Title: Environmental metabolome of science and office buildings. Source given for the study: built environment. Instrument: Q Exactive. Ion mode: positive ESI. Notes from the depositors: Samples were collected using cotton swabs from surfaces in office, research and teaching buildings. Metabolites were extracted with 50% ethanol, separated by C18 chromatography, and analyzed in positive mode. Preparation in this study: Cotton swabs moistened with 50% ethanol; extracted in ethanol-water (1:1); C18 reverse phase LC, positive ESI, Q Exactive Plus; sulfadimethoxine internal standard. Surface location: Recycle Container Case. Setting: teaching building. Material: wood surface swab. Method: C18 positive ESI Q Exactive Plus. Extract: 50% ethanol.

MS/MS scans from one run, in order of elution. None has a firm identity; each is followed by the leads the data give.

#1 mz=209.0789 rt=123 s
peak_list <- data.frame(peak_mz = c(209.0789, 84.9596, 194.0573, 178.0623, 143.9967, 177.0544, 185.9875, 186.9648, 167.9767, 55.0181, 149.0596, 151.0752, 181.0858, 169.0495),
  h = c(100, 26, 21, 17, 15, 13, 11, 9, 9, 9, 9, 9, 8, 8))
By mass alone: 169.0495 C8H9O4+, 55.0181 C3H3O+.

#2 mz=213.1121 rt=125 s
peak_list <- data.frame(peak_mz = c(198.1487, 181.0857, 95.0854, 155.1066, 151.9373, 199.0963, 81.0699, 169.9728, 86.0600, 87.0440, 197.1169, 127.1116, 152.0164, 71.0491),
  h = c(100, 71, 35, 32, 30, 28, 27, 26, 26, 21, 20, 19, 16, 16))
Likely formula C11H16O4 ([M+H]+, ion C11H17O4+). Estimated probability 0.82.
Peak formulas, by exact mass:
  199.0963 C10H15O4+ (CH2 lost)
  181.0857 C10H13O3+ (CH4O lost)
  155.1066 C9H15O2+ (C2H2O2 lost)
  127.1116 C8H15O+ (C3H2O3 lost)
  95.0854 C7H11+
  87.0440 C4H7O2+
  81.0699 C6H9+
  71.0491 C4H7O+

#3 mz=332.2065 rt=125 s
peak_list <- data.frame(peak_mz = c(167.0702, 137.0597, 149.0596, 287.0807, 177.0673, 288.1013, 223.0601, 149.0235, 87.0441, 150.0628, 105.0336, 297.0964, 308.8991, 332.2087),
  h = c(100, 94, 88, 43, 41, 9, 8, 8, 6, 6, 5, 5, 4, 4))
Likely formula C16H26O6 ([M+NH4]+, ion C16H30NO6+). A better scan would help confirm this. Estimated probability 0.72.
Peak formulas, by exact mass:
  332.2087 precursor
  167.0702 C9H11O3+
  149.0596 C9H9O2+
  149.0235 C8H5O3+
  137.0597 C8H9O2+
  105.0336 C7H5O+
  87.0441 C4H7O2+
